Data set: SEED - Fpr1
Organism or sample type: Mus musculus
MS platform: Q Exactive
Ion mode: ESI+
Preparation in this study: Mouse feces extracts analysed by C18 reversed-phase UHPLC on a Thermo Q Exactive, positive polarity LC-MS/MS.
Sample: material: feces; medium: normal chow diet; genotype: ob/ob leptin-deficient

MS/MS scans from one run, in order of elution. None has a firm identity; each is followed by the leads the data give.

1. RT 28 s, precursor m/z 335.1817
70.065:988 C4H8N+;84.081:1759 C5H10N+
86.097:4511 C5H12N+;96.044:890 C5H6NO+
110.071:949;164.107:4060 C10H14NO+
166.123:1395 C10H16NO+;168.065:921 C8H10NO3+
173.128:1948 C8H17N2O2+;182.118:676 C10H16NO2+
187.144:1216 C9H19N2O2+;200.128:2995 C10H18NO3+
213.123:970 C10H17N2O3+;253.154:1159 C13H21N2O3+ loss of CH6O4
281.149:9999 C14H21N2O4+ loss of 3 H2O;282.152:792
299.160:1518 C14H23N2O5+ loss of 2 H2O;317.170:753 C14H25N2O6+ loss of H2O
ID: Likely formula C14H26N2O7 ([M+H]+, ion C14H27N2O7+). This scan alone may not settle the call.

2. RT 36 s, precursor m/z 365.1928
70.065:9999 C4H8N+;72.081:2196 C4H10N+
84.081:4904 C5H10N+;86.097:5888 C5H12N+
110.071:3415;114.066:6616
116.071:2303 C5H10NO2+;120.081:2391 C8H10N+
122.060:2124 C7H8NO+;132.102:1957 C6H14NO2+
140.070:1902 C7H10NO2+;157.097:1844 C7H13N2O2+
167.107:2381 C10H15O2+;170.081:1908 C8H12NO3+
251.150:2300;281.149:9931 C14H21N2O4+ loss of CH8O4
311.159:7948 C15H23N2O5+ loss of 3 H2O;329.171:3955 C15H25N2O6+ loss of 2 H2O
ID: Likely formula C15H28N2O8 ([M+H]+, ion C15H29N2O8+).

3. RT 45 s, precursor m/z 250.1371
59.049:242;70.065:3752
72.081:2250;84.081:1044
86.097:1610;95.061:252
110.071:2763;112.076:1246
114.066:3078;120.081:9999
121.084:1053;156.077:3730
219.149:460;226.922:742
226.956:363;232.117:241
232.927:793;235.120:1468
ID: Small ions: 120.081 C8H10N+, 110.071 C5H8N3+, 86.097 C5H12N+, 84.081 C5H10N+, 72.081 C4H10N+, 70.065 C4H8N+. Often a marker: 120.081 (phenylalanine immonium), 110.071 (histidine immonium), 86.097 (leucine or isoleucine immonium); isomers are possible. No confident formula. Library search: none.

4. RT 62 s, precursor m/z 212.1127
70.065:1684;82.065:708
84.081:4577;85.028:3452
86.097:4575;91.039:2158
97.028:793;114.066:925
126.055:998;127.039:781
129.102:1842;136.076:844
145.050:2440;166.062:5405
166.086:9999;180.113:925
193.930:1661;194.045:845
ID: Best ion formula, uncertain: C7H18NO6+.

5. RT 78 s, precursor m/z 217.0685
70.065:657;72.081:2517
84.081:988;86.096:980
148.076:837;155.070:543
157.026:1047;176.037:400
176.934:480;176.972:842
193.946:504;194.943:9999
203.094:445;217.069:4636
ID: Small ions: 70.065 C4H8N+. No confident formula. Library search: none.

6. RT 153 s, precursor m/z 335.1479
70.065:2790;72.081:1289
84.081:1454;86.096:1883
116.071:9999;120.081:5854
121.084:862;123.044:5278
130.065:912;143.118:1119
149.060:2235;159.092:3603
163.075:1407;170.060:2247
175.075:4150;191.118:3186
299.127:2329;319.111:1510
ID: Losses from the precursor: 2 H2O to 299.127. Small ions: 159.092 C10H11N2+, 143.118 C7H15N2O+, 130.065 C9H8N+, 123.044 C7H7O2+, 120.081 C8H10N+, 116.071 C5H10NO2+, 86.096 C5H12N+, 84.081 C5H10N+, 72.081 C4H10N+, 70.065 C4H8N+. Often a marker: 159.092 (tryptophan immonium), 120.081 (phenylalanine immonium), 86.096 (leucine or isoleucine immonium); isomers are possible. No confident formula. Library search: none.

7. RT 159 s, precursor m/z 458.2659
70.065:9999 C4H8N+;72.081:6874 C4H10N+
84.081:2380 C5H10N+;86.097:8246 C5H12N+
110.071:605 C5H8N3+;120.081:2497 C8H10N+
129.102:1148 C6H13N2O+;136.076:1337 C8H10NO+
169.134:1614 C9H17N2O+;183.149:3679 C10H19N2O+
197.128:591 C10H17N2O2+;206.118:3022 C12H16NO2+
211.144:1442 C11H19N2O2+;222.112:2140 C12H16NO3+
229.118:1556 C10H17N2O4+;242.150:1051 C11H20N3O3+
243.133:1014 C11H19N2O4+;458.266:4509 C25H36N3O5+ precursor
ID: Likely formula C25H35N3O5 ([M+H]+, ion C25H36N3O5+). Class: Phenols. This scan alone may not settle the call.

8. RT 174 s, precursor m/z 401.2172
69.070:488 C5H9+;70.065:9999 C4H8N+
72.081:4272 C4H10N+;84.045:1526 C4H6NO+
84.081:2109 C5H10N+;86.096:7636 C5H12N+
110.071:1659 C5H8N3+;116.071:1369 C5H10NO2+
130.086:486 C6H12NO2+;132.101:471 C6H14NO2+
140.070:595;144.102:442 C7H14NO2+
156.077:591 C6H10N3O2+;169.133:6713 C9H17N2O+
188.071:1434 C11H10NO2+;197.128:3364 C10H17N2O2+
205.097:1368 C11H13N2O2+;401.214:4792 C21H29N4O4+ precursor
ID: Best ion formula, uncertain: C21H29N4O4+.

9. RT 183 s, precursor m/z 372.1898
70.065:1560 C4H8N+;72.081:407 C4H10N+
84.044:463 C4H6NO+;84.081:1307 C5H10N+
86.096:2324 C5H12N+;116.071:450 C5H10NO2+
120.081:440 C8H10N+;130.086:373
148.076:1192 C9H10NO+;166.086:9999 C9H12NO2+
167.090:2401;188.068:1822 C9H11NNaO2+
217.138:319;225.121:2744 C9H18N2NaO3+
245.130:357;291.168:732 C14H24N2NaO3+ loss of C4H3NO
292.172:390;372.188:5126 C18H27N3NaO4+ precursor
ID: Tentatively Ile-Ala-Phe, CCC(C)C(N)C(=O)NC(C)C(=O)NC(Cc1ccccc1)C(=O)O or a related isomer (C18H27N3O4, [M+Na]+).
Structure candidates for C18H27N3O4 [M+Na]+, most likely first: Ile-Ala-Phe, CCC(C)C(N)C(=O)NC(C)C(=O)NC(Cc1ccccc1)C(=O)O: 11%; none of these: 89%

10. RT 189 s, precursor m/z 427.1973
70.065:8075 C4H8N+;72.081:3078 C4H10N+
75.055:3130 C2H7N2O+;84.045:1279 C4H6NO+
84.081:2257 C5H10N+;86.096:5078 C5H12N+
120.081:9999 C8H10N+;129.066:1180 C5H9N2O2+
130.050:1332 C5H8NO3+;130.065:1667 C9H8N+
140.068:1930;147.076:3086 C5H11N2O3+
166.086:1487 C9H12NO2+;169.060:2239 C7H9N2O3+
186.087:2680 C7H12N3O3+;217.098:2439 C12H13N2O2+
234.123:5605 C12H16N3O2+;244.129:6318 C10H18N3O4+
ID: Likely formula C22H26N4O5 ([M+H]+, ion C22H27N4O5+).
Structure candidates for C22H26N4O5 [M+H]+, most likely first: Asn-Phe-Phe, NC(=O)CC(N)C(=O)NC(Cc1ccccc1)C(=O)NC(Cc1ccccc1)C(=O)O: 32%; Phe-Asn-Phe, NC(=O)CC(NC(=O)C(N)Cc1ccccc1)C(=O)NC(Cc1ccccc1)C(=O)O: 9%; none of these: 59%

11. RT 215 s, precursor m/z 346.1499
81.070:3203 C6H9+;95.085:3364 C7H11+
105.070:2575 C8H9+;107.049:3530 C7H7O+
107.086:2771 C8H11+;119.085:2915 C9H11+
123.080:1406 C8H11O+;133.101:3227 C10H13+
145.101:2285 C11H13+;147.080:3195 C10H11O+
147.117:3083 C11H15+;161.096:9999 C11H13O+
189.091:3003 C12H13O2+;207.102:6655 C12H15O3+
275.200:4311;293.210:3527
329.122:3903 C15H21O8+ loss of NH3;329.211:3076
ID: Likely formula C15H20O8 ([M+NH4]+, ion C15H24NO8+).
Structure candidates for C15H20O8 [M+NH4]+, most likely first: CC(=CC=CCC(C)C(CC(=O)O)OC(=O)CC(=O)O)C(=O)O (in silico): 10%; none of these: 90%

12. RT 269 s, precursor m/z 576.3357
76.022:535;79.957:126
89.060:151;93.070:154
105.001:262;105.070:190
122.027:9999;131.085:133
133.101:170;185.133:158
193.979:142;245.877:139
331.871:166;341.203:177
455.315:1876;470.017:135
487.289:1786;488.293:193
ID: Formula candidates: C32H50NO6S+ (score 0.41, explains 88%). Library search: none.

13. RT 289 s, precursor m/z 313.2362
71.086:6083 C5H11+;81.070:4309 C6H9+
84.960:4016;93.070:3249 C7H9+
95.086:2756 C7H11+;99.080:4824 C6H11O+
109.101:2641 C8H13+;135.117:3364 C10H15+
141.127:9145 C9H17O+;161.133:2954 C12H17+
163.112:1554 C11H15O+;169.123:3764 C10H17O2+
192.911:4248;220.906:1677
248.900:9999;266.911:4099
277.216:6987 C18H29O2+ loss of 2 H2O;295.226:9193 C18H31O3+ loss of H2O
ID: Best ion formula, uncertain: C18H33O4+.
Structure candidates for C18H32O4 [M+H]+, most likely first: CCCCCC(=O)CCCC(=O)CCCCCCCC(=O)O (in silico): 9%; none of these: 91%

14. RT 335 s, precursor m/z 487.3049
95.086:4292 C7H11+;97.065:5180 C6H9O+
107.085:3261 C8H11+;109.101:3264 C8H13+
119.086:2956 C9H11+;121.101:4658 C9H13+
145.101:3249 C11H13+;147.117:3105 C11H15+
159.117:5000 C12H15+;161.133:4255 C12H17+
173.133:9999 C13H17+;175.148:4262 C13H19+
187.148:4746 C14H19+;193.122:2384 C12H17O2+
199.148:4577 C15H19+;221.153:2342 C14H21O2+
275.164:2447 C17H23O3+;423.287:2656
ID: Composition C29H43O6+; not identified further. This scan alone may not settle the call.

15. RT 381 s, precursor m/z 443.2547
59.050:373 C3H7O+;81.070:462 C6H9+
95.085:818 C7H11+;107.085:436 C8H11+
109.101:734 C8H13+;119.086:619 C9H11+
121.101:628 C9H13+;123.081:541 C8H11O+
145.101:480 C11H13+;149.096:766 C10H13O+
163.149:378 C12H19+;177.163:562 C13H21+
232.928:503;248.253:403
302.224:509 C20H30O2+•;315.232:500 C21H31O2+
425.346:777;443.256:9999 C25H40KO4+ precursor
ID: Likely methyl (3alpha)-3-hydroxy-12-oxocholan-24-oate, COC(=O)CCC(C)C1CCC2C3CCC4CC(O)CCC4(C)C3CC(=O)C12C or a close isomer (C25H40O4, [M+K]+). Another ion of the same compound would help confirm this.

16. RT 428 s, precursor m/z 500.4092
90.977:3737;95.086:7924 C7H11+
107.085:4216 C8H11+;109.101:5126 C8H13+
121.101:3596 C9H13+;135.117:5278 C10H15+
163.148:7035 C12H19+;175.148:3581 C13H19+
177.163:3742 C13H21+;189.164:4419 C14H21+
201.164:3193 C15H21+;203.180:7387 C15H23+
207.174:3244 C14H23O+;221.190:3740 C15H25O+
229.195:4306 C17H25+;247.204:3364
423.361:9999 C30H47O+ loss of C2H7NO2;441.372:5663 C30H49O2+ loss of C2H5NO
ID: Best ion formula, uncertain: C32H54NO3+.
